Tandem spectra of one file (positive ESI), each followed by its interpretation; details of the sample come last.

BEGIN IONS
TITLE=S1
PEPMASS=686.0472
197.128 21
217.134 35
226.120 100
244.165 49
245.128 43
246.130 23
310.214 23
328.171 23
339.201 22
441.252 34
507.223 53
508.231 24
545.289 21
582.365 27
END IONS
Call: Unknown. Retention time: 4.1 min.

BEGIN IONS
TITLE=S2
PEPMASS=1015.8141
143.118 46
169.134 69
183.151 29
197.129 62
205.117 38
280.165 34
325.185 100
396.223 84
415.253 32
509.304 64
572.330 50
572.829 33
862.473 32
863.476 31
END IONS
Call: Low-mass fragments fit 169.134 C9H17N2O+, 143.118 C7H15N2O+. Retention time: 4.6 min.

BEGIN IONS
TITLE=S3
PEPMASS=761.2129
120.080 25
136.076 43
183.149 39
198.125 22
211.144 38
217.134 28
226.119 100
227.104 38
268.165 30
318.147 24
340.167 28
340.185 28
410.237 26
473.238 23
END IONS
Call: Low-mass fragments fit 136.076 C8H10NO+, 120.080 C8H10N+. Retention time: 4.7 min.

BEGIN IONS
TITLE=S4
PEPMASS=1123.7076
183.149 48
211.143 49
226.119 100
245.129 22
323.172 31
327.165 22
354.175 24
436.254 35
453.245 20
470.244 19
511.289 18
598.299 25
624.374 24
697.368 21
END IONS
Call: Not annotated. Retention time: 5.0 min.

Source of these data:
Organism: Homo sapiens
Acquired on: maXis
Material: breast milk
Method: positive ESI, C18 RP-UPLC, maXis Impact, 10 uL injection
Clinical group: healthy
Extract: methanol-water (4:1)
Tags: breast milk, GNPS, SEED CMI
